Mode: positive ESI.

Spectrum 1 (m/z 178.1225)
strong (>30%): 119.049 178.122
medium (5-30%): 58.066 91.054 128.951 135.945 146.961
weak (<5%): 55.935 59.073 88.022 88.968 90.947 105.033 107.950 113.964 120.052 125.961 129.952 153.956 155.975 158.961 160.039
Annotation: Likely trimethyl(phenacyl)azanium, C[N+](C)(C)CC(=O)c1ccccc1 (C11H16NO, [M]+). It comes off at 4 s.
Chance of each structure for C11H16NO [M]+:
- trimethyl(phenacyl)azanium, C[N+](C)(C)CC(=O)c1ccccc1: 76%
- something else: 24%
Peak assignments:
- 58.066: C3H8N+ dimethyliminium
- 91.054: C7H7+
- 119.049: C8H7O+ (*CC(=O)c1ccccc1)
- 178.122: C11H16NO+ precursor

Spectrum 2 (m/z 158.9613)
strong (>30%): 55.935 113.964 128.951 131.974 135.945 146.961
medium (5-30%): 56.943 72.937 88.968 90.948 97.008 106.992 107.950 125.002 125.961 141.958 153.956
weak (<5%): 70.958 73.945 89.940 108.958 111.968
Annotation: Likely inorganic or metal-containing ion. It comes off at 4 s.

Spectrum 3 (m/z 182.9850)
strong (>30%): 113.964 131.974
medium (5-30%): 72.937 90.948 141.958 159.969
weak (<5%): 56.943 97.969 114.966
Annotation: Likely inorganic or metal-containing ion. It comes off at 5 s.

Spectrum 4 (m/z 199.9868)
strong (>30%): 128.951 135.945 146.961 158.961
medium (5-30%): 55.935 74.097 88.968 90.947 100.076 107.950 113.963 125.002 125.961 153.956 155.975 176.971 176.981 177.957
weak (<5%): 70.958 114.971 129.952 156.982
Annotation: Likely inorganic or metal-containing ion. It comes off at 5 s.

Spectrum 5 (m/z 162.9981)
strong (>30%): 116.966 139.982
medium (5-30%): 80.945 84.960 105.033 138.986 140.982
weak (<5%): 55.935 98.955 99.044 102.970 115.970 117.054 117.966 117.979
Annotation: Likely inorganic or metal-containing ion. It comes off at 5 s.

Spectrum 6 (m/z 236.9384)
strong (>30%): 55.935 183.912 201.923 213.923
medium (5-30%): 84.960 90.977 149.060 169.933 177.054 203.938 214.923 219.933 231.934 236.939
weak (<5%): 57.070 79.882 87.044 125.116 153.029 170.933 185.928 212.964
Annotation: Likely inorganic or metal-containing ion. It comes off at 5 s.

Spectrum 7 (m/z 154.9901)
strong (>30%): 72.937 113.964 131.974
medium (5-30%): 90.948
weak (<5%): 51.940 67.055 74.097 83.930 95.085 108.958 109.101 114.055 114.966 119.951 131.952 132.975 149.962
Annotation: Likely inorganic or metal-containing ion. It comes off at 5 s.

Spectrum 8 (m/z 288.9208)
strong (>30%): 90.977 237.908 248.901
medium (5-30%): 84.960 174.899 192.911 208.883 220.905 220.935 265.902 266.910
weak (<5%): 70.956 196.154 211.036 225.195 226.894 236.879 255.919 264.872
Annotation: Likely inorganic or metal-containing ion. It comes off at 6 s.

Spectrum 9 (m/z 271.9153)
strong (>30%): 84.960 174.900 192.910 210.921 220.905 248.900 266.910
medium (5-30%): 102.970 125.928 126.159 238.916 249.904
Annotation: Likely inorganic or metal-containing ion. It comes off at 7 s.

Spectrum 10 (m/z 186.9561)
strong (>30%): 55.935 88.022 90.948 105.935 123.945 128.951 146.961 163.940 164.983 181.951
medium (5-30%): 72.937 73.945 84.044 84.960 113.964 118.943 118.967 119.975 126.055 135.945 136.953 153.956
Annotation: Likely inorganic or metal-containing ion. It comes off at 7 s.

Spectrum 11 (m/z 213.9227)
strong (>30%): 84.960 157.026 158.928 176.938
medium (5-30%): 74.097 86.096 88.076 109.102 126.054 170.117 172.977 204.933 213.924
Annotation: Likely inorganic or metal-containing ion. It comes off at 8 s.

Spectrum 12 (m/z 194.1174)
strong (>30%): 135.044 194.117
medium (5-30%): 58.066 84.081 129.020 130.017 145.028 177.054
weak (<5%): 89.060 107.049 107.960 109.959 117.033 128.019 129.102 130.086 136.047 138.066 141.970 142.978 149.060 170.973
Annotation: C11H16NO2+; most likely C11H15NO2 as [M+H]+. No structure assigned. It comes off at 13 s.
Peak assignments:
- 58.066: C3H8N+
- 84.081: C5H10N+
- 107.049: C7H7O+
- 135.044: C8H7O2+
- 149.060: C9H9O2+
- 194.117: C11H16NO2+ precursor

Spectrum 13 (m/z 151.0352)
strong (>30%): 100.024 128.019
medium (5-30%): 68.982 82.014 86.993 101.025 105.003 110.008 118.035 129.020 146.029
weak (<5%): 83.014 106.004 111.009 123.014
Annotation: Likely magnesium adduct ion: MgC5H7N2O2+. It comes off at 13 s.

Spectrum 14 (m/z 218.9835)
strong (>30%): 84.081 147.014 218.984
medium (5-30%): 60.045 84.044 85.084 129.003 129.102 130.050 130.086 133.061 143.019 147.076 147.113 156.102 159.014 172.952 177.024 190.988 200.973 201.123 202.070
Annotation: Ion formula probably C7H4N2NaO3S+. This spectrum alone may not be enough to confirm it. Some main peaks are unassigned, so the spectrum may be mixed. It comes off at 14 s.

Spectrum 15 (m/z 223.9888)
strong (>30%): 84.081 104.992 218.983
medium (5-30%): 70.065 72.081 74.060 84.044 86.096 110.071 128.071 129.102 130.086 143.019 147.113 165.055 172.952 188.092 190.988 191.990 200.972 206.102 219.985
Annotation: Unassigned. It comes off at 14 s.

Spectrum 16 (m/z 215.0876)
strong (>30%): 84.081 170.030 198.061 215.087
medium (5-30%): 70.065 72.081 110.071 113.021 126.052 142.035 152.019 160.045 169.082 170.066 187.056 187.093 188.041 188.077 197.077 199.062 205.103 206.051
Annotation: Mass differences fit NH3 to 198.061, H2O to 197.077, CO to 187.093, C2H7N to 170.030. It comes off at 14 s.

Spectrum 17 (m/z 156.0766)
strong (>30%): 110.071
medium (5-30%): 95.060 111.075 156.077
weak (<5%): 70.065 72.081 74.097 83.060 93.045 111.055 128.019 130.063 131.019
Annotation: [M+H]+ of C6H9N3O2; probably histidine, NC(Cc1c[nH]cn1)C(=O)O or a near isomer. It comes off at 15 s.
Chance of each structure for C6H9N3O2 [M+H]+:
- histidine, NC(Cc1c[nH]cn1)C(=O)O: 45%
- something else: 55%
Peak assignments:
- 95.060: C5H7N2+
- 110.071: C5H8N3+
- 156.077: C6H10N3O2+ precursor

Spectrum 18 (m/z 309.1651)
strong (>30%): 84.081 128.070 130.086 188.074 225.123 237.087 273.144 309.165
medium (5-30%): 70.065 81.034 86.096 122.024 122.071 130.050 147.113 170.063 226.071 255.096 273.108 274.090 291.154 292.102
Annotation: [M+H]+ of C12H24N2O7; best candidate, uncertain: fructosyl-lysine, NC(CCCCNCC(=O)C(O)C(O)C(O)CO)C(=O)O. It comes off at 15 s.
Chance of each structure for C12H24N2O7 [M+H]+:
- fructosyl-lysine, NC(CCCCNCC(=O)C(O)C(O)C(O)CO)C(=O)O: 56%
- NC(CCCCNCC1(O)OCC(O)C(O)C1O)C(=O)O: 4%
- something else: 40%
Peak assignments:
- 70.065: C4H8N+
- 81.034: C5H5O+
- 84.081: C5H10N+
- 86.096: C5H12N+
- 122.024: C6H4NO2+
- 128.070: C6H10NO2+
- 130.050: C5H8NO3+
- 130.086: C6H12NO2+
- 147.113: C6H15N2O2+
- 225.123: C11H17N2O3+
- 273.144: C12H21N2O5+
- 291.154: C12H23N2O6+
- 309.165: C12H25N2O7+ precursor

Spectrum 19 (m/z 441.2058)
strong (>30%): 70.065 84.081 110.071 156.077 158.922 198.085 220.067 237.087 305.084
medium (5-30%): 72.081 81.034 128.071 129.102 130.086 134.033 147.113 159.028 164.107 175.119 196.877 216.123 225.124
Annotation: Ion formula probably C17H33N2O11+. A better scan would help confirm this. It comes off at 16 s.
Peak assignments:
- 70.065: C4H8N+
- 72.081: C4H10N+
- 81.034: C5H5O+
- 84.081: C5H10N+
- 128.071: C6H10NO2+
- 130.086: C6H12NO2+
- 147.113: C6H15N2O2+
- 164.107: C10H14NO+
- 216.123: C10H18NO4+
- 225.124: C11H17N2O3+
- 237.087: C11H13N2O4+
- 305.084: C7H17N2O11+

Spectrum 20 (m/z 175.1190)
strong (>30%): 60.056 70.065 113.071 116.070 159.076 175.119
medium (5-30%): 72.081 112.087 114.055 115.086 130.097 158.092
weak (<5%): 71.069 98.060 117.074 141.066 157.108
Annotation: Likely Arginine, NC(N)=NCCCC(N)C(=O)O (C6H14N4O2, [M+H]+). It comes off at 16 s.
Chance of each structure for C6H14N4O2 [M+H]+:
- Arginine, NC(N)=NCCCC(N)C(=O)O: 88%
- something else: 12%
Peak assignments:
- 70.065: C4H8N+
- 72.081: C4H10N+
- 112.087: C5H10N3+
- 113.071: C5H9N2O+
- 114.055: C5H8NO2+
- 115.086: C5H11N2O+
- 116.070: C5H10NO2+ (*CCCC(N)C(=O)O)
- 130.097: C5H12N3O+
- 158.092: C6H12N3O2+
- 175.119: C6H15N4O2+ precursor

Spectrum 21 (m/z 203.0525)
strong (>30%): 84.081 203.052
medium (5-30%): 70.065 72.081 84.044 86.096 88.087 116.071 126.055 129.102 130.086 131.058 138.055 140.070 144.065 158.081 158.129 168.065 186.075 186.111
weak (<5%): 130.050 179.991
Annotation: Fragments with one fitting formula: 130.050 C5H8NO3+, 84.044 C4H6NO+. Often a marker: 84.044 (glutamate or glutamine fragment); isomers are possible. It comes off at 16 s.

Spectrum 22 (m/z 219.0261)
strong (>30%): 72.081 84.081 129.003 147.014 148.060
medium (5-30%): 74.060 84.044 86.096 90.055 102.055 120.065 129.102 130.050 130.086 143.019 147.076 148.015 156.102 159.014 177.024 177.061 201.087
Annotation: Fragments with one fitting formula: 130.050 C5H8NO3+, 102.055 C4H8NO2+, 90.055 C3H8NO2+, 84.044 C4H6NO+, 74.060 C3H8NO+. Often a marker: 84.044 (glutamate or glutamine fragment); isomers are possible. It comes off at 16 s.

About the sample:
Organism: Mus musculus
MS platform: Q Exactive
Method: C18 UHPLC, Q Exactive, positive mode
Strain: C57BL/6N
Material: feces
Data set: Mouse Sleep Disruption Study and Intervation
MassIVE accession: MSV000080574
